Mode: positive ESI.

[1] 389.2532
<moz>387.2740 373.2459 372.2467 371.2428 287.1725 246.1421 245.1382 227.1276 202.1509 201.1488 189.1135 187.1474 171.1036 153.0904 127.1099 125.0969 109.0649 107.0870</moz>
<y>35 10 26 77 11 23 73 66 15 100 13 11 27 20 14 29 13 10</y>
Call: Ion formula probably C20H37O7+. tR 344 s.
Assigned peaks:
m/z 109.0649 C7H9O+
m/z 125.0969 C8H13O+
m/z 153.0904 C9H13O2+
m/z 187.1474 C14H19+
m/z 201.1488 C11H21O3+ (C9H16O4 lost)
m/z 227.1276 C12H19O4+ (C8H18O3 lost)
m/z 245.1382 C12H21O5+ (C8H16O2 lost)
m/z 371.2428 C20H35O6+ (H2O lost)

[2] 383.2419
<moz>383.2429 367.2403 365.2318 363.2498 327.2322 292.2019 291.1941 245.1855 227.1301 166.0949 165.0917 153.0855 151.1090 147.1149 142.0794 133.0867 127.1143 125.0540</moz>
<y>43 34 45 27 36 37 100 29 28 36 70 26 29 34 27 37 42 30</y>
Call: Ion formula probably C19H36NaO6+. Another ion of the same compound would help confirm this. tR 344 s.

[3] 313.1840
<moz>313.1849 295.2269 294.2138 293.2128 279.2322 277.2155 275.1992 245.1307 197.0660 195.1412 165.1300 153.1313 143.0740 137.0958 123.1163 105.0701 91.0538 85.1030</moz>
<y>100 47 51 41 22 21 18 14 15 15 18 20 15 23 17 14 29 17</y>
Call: By mass alone: 123.1163 C9H15+, 105.0701 C8H9+, 91.0538 C7H7+. tR 345 s.

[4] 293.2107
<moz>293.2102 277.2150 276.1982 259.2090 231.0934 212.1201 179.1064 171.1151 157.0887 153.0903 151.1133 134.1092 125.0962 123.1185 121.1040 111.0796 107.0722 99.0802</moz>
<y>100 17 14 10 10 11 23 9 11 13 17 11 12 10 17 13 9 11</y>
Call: The ion is C18H29O3+. A better scan would help confirm this. tR 345 s.

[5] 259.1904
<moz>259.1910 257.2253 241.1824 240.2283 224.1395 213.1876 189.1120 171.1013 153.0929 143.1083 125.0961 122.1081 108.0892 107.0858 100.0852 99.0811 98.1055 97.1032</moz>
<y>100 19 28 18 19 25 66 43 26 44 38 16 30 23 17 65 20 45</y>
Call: C14H27O4+; most likely C14H26O4 as [M+H]+. No structure assigned. Some main peaks are unassigned, so the spectrum may be mixed. tR 346 s.

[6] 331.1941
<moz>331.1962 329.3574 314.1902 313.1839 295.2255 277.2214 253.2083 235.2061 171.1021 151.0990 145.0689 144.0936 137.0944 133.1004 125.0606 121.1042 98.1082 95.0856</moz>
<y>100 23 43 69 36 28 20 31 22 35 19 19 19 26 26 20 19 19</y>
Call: Precursor loses H2O to 313.1839. By mass alone: 171.1021 C9H15O3+, 133.1004 C10H13+, 125.0606 C7H9O2+, 95.0856 C7H11+. tR 346 s.

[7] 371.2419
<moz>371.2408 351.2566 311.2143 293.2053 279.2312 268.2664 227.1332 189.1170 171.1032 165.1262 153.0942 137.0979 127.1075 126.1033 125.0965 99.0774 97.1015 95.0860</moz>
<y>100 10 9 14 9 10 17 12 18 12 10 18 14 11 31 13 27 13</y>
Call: Ion formula probably C20H35O6+. A better scan would help confirm this. tR 347 s.

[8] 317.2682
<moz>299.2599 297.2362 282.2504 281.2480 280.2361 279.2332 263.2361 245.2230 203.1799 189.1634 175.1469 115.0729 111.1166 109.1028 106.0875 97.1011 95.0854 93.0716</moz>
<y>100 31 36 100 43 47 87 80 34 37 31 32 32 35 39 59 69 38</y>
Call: The ion is C18H37O4+. tR 347 s.

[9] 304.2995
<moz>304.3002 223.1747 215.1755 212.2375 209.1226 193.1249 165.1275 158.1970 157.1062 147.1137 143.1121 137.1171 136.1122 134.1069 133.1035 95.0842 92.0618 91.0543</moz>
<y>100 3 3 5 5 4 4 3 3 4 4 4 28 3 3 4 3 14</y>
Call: Ion formula probably C21H38N+. tR 348 s.

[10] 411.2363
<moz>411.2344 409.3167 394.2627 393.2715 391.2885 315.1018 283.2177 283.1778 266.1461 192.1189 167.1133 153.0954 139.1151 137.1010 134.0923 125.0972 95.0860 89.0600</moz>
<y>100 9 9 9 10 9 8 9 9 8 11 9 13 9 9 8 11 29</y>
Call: The ion is C20H36NaO7+. Another ion of the same compound would help confirm this. tR 349 s.

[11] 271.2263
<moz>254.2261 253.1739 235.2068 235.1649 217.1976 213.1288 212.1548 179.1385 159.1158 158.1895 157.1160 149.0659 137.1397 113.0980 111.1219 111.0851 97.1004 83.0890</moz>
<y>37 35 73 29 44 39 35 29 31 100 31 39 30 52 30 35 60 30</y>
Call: Ion formula probably C16H31O3+. tR 351 s.

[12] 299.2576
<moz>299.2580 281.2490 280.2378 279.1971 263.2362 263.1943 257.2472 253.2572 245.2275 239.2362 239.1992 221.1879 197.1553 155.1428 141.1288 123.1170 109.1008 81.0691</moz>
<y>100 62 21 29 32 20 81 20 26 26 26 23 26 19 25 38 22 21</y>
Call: C18H35O3+; most likely C18H34O3 as [M+H]+. No structure assigned. tR 351 s.

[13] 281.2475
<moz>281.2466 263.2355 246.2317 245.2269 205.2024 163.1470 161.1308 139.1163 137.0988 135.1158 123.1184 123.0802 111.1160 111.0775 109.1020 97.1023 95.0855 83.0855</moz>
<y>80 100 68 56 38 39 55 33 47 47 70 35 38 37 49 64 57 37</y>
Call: The ion is C18H33O2+. A better scan would help confirm this. Some main peaks are unassigned, so the spectrum may be mixed. tR 352 s.

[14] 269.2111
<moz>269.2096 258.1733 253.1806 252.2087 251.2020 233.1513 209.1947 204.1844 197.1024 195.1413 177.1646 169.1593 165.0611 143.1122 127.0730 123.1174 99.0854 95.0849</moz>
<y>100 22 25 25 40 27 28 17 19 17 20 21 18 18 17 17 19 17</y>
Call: Ion formula probably C16H29O3+. Some main peaks are unassigned, so the spectrum may be mixed. tR 354 s.

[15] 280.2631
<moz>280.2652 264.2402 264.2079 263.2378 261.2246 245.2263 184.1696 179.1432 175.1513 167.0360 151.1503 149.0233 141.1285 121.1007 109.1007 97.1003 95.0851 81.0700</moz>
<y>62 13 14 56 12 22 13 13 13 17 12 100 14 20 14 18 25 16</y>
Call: Ion formula probably C18H34NO+. tR 358 s.

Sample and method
Listed for the study as a whole: Homo sapiens, environmental samples
Acquired on: maXis
Preparation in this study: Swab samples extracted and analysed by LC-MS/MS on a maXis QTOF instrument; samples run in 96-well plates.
Material: house floor surface
Project: Amazon skin and environmental samples
